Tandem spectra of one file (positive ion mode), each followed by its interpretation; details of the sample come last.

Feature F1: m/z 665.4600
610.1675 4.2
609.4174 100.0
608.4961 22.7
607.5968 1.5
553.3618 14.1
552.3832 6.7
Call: Tentative composition C42H64O4P+. What was isolated is the M+2 isotope of that ion. tR 48.0 min.

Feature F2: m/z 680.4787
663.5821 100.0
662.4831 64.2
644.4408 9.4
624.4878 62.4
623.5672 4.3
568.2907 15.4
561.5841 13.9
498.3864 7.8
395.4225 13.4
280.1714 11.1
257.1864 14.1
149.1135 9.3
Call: Tentative composition C42H67NO4P+. This ion alone may not settle the call. Much of the strong signal is not assigned to this ion. tR 47.9 min.

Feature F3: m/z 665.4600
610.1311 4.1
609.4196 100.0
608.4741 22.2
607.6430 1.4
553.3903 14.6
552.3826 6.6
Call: [M+H]+ of C42H63O4P; best candidate, uncertain: Tris(2,4-di-tert-butylphenyl)phosphate, CC(C)(C)c1ccc(OP(=O)(Oc2ccc(C(C)(C)C)cc2C(C)(C)C)Oc2ccc(C(C)(C)C)cc2C(C)(C)C)c(C(C)(C)C)c1. What was isolated is the M+2 isotope of that ion. tR 49.0 min.

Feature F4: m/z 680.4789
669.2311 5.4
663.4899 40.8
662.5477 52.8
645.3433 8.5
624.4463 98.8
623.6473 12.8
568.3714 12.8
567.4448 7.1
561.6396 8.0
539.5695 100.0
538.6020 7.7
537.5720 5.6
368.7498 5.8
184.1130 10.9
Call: Composition C42H67NO4P+; not identified further. This ion alone may not settle the call. Much of the strong signal is not assigned to this ion. tR 48.9 min.

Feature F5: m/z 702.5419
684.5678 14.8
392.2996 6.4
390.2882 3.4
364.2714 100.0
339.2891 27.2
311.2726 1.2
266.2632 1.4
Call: Tentative composition C39H77NO7P+. tR 49.9 min.

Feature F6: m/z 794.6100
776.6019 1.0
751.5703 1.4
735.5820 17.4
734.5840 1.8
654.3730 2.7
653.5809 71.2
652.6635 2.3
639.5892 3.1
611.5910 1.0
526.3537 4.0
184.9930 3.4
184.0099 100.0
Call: Tentative composition C46H85NO7P+. Much of the strong signal is not assigned to this ion. tR 49.8 min.

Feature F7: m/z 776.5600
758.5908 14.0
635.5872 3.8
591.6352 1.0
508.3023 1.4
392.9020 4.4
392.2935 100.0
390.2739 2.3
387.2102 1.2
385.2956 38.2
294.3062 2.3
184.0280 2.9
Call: Tentative composition C45H79NO7P+. Class: Glycerophospholipids. tR 48.4 min.

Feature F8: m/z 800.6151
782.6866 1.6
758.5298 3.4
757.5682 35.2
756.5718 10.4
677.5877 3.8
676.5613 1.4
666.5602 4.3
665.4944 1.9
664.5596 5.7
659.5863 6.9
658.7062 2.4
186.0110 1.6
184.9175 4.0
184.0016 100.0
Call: Tentative composition C45H87NO8P+. This scan alone may not settle the call. tR 47.8 min.

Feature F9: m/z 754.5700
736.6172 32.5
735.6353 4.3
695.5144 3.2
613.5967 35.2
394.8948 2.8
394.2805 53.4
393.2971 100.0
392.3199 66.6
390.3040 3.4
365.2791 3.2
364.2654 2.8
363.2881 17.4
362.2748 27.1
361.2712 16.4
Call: Tentative composition C43H81NO7P+. This scan alone may not settle the call. tR 48.7 min.

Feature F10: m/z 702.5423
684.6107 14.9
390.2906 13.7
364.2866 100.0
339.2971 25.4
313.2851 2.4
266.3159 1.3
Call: Tentative composition C39H77NO7P+. This scan alone may not settle the call. tR 47.8 min.

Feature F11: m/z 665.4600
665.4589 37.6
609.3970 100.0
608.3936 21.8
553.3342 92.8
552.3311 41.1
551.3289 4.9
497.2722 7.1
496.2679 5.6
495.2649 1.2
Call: Mass differences fit C4H8 to 609.3970. Formula candidates: C38H65O9+ (score 0.57, explains 92%). Top candidate: [M+H]+ of C38H64O9. Under C38H65O9+: fragment formulas: 609.3970 C34H57O9+, 553.3342 C30H49O9+, 497.2722 C26H41O9+. tR 50.0 min.

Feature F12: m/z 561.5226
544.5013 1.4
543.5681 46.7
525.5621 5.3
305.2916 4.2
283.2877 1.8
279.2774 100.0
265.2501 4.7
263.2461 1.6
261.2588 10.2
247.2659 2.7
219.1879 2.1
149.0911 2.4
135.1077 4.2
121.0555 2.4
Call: Tentative composition C37H69O3+. This scan alone may not settle the call. Much of the strong signal is not assigned to this ion. tR 48.2 min.

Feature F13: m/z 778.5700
760.6193 43.3
759.7089 4.7
637.6109 100.0
418.3069 12.6 [C22H45NO4P+]
415.3173 20.8
394.3096 47.3
393.2984 93.1 [C24H41O4+]
392.3091 83.0
390.2852 66.0
389.3204 24.9 [C29H41+]
387.2871 31.2 [C25H39O3+]
386.2770 32.1
385.2952 17.3
364.2605 31.2 [C18H39NO4P+]
Call: Tentative composition C45H81NO7P+. This scan alone may not settle the call. tR 48.2 min.

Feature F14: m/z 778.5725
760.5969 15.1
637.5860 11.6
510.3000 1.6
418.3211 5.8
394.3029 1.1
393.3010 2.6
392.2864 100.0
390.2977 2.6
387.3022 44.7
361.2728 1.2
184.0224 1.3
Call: Composition C45H81NO7P+; not identified further. This scan alone may not settle the call. tR 50.3 min.

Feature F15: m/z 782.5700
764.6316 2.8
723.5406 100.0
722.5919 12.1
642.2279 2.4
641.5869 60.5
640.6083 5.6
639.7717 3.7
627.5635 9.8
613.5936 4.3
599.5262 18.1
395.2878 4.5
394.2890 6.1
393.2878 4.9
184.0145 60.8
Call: Tentative composition C42H82NNaO8P+. This scan alone may not settle the call. tR 49.7 min.

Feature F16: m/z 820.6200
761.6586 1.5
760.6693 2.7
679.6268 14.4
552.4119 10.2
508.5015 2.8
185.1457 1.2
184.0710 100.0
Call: Tentative composition C48H87NO7P+. tR 48.1 min.

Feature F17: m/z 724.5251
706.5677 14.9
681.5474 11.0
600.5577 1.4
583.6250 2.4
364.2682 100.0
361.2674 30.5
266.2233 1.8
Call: Tentative composition C41H75NO7P+. tR 49.6 min.

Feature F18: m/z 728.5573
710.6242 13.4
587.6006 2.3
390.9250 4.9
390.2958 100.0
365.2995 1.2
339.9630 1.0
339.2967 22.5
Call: Tentative composition C41H79NO7P+. This scan alone may not settle the call. tR 47.9 min.

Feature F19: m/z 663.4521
663.4529 26.6 [C42H64O4P+ precursor]
607.3902 87.0 [C38H56O4P+]
551.3279 100.0 [C34H48O4P+]
495.2648 16.8 [C30H40O4P+]
439.2037 1.5
401.2229 1.1
Call: [M+H]+ of C42H63O4P; best candidate, uncertain: Tris(2,4-di-tert-butylphenyl)phosphate, CC(C)(C)c1ccc(OP(=O)(Oc2ccc(C(C)(C)C)cc2C(C)(C)C)Oc2ccc(C(C)(C)C)cc2C(C)(C)C)c(C(C)(C)C)c1. Class: Organic phosphoric acids and derivatives. tR 49.8 min.
Possible structures for C42H63O4P [M+H]+ (probability): Tris(2,4-di-tert-butylphenyl)phosphate, CC(C)(C)c1ccc(OP(=O)(Oc2ccc(C(C)(C)C)cc2C(C)(C)C)Oc2ccc(C(C)(C)C)cc2C(C)(C)C)c(C(C)(C)C)c1, p=0.50; not listed, p=0.50

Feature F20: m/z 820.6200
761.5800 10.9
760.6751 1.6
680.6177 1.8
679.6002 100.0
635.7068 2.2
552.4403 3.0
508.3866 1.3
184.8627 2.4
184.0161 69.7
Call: Tentative composition C48H87NO7P+. This scan alone may not settle the call. tR 50.5 min.

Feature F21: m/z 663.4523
551.3281 10.9 [C34H48O4P+]
495.2650 100.0 [C30H40O4P+]
439.2029 51.2 [C26H32O4P+]
383.1399 9.9 [C22H24O4P+]
327.0775 1.4
Call: Likely Tris(2,4-di-tert-butylphenyl)phosphate, CC(C)(C)c1ccc(OP(=O)(Oc2ccc(C(C)(C)C)cc2C(C)(C)C)Oc2ccc(C(C)(C)C)cc2C(C)(C)C)c(C(C)(C)C)c1 or a close isomer (C42H63O4P, [M+H]+). Class: Organic phosphoric acids and derivatives. tR 48.9 min.
Possible structures for C42H63O4P [M+H]+ (probability): Tris(2,4-di-tert-butylphenyl)phosphate, CC(C)(C)c1ccc(OP(=O)(Oc2ccc(C(C)(C)C)cc2C(C)(C)C)Oc2ccc(C(C)(C)C)cc2C(C)(C)C)c(C(C)(C)C)c1, p=0.43; tris(3,5-ditert-butylphenyl) phosphate, CC(C)(C)c1cc(OP(=O)(Oc2cc(C(C)(C)C)cc(C(C)(C)C)c2)Oc2cc(C(C)(C)C)cc(C(C)(C)C)c2)cc(C(C)(C)C)c1, p=0.03; not listed, p=0.54

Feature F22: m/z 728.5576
710.6280 12.5
587.5785 1.7
390.3064 100.0
365.3261 1.1
364.2779 2.9
339.2925 21.8 [C24H37N+•]
Call: Tentatively the lipid PE 36:1 (C41H80NO8P, [M+H-H2O]+). This scan alone may not settle the call. tR 48.9 min.

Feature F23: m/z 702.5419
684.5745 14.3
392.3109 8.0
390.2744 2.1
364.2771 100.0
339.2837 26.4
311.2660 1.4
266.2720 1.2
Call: Ion C39H77NO7P+, likely [M+H]+ of C39H76NO7P; structure open. Class: Glycerophospholipids. tR 48.8 min.

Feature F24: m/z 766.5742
748.6201 19.6
723.6099 3.0
707.5641 7.3
625.5695 81.3 [C39H78O3P+]
611.5691 3.1
526.3969 2.8
406.3327 33.1 [C25H44NO3+]
392.3047 5.0
389.3172 44.3 [C22H46O3P+]
378.2762 100.0 [C19H41NO4P+]
361.2711 7.3
280.2729 2.9
185.0264 3.1
184.0340 34.0
Call: Tentative composition C44H81NO7P+. This scan alone may not settle the call. tR 50.0 min.

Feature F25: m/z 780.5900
639.5709 50.2 [C43H75O3+]
393.2960 6.0
391.3204 12.3 [C25H43O3+]
389.2954 15.1
388.2925 24.5
387.2885 13.1 [C25H39O3+]
356.2944 18.7 [C24H38NO+]
262.2530 37.5 [C18H32N+]
184.0733 100.0 [C5H15NO4P+]
133.1013 6.3 [C10H13+]
121.1010 5.4 [C9H13+]
119.0853 5.8 [C9H11+]
95.0856 10.6 [C7H11+]
93.0698 8.3 [C7H9+]
Call: Tentative composition C45H83NO7P+. tR 50.2 min.

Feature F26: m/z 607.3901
607.3909 31.2 [C38H56O4P+ precursor]
551.3286 100.0 [C34H48O4P+]
495.2656 26.2 [C30H40O4P+]
439.2035 4.2 [C26H32O4P+]
95.0856 1.4
Call: Tentative composition C38H56O4P+. tR 50.1 min.
Possible structures for C38H55O4P [M+H]+ (probability): (2-tert-butylphenyl) bis(2,4-ditert-butylphenyl) phosphate, CC(C)(C)c1ccc(OP(=O)(Oc2ccccc2C(C)(C)C)Oc2ccc(C(C)(C)C)cc2C(C)(C)C)c(C(C)(C)C)c1, p=0.35; not listed, p=0.65

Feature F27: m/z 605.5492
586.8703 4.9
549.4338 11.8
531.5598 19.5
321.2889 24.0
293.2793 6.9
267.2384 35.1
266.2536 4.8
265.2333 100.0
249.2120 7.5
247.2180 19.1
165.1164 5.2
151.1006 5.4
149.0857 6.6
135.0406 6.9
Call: Composition C39H73O4+; not identified further. This scan alone may not settle the call. Much of the strong signal is not assigned to this ion. tR 50.2 min.

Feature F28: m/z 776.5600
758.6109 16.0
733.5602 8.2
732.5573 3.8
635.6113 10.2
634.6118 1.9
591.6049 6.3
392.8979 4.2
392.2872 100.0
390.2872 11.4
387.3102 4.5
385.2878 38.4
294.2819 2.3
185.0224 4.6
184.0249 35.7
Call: Tentative composition C45H79NO7P+. This scan alone may not settle the call. tR 50.3 min.

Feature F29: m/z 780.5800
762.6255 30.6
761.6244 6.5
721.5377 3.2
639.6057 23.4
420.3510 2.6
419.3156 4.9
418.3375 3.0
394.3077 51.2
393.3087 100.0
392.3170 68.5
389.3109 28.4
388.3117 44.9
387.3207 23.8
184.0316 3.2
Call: Tentative composition C45H81NO7P+. What was isolated is the M+2 isotope of that ion. tR 49.2 min.

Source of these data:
Sample origin: Homo sapiens
MS platform: LTQ Orbitrap Velos
Study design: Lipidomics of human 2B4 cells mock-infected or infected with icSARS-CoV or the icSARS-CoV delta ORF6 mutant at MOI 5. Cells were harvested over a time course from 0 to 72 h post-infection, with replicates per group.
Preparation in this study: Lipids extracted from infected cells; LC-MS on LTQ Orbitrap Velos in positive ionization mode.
Time: 72 h post-infection
Strain: 2B4
Dose: MOI 5
Treatment: mock infection
Material: cells
Method: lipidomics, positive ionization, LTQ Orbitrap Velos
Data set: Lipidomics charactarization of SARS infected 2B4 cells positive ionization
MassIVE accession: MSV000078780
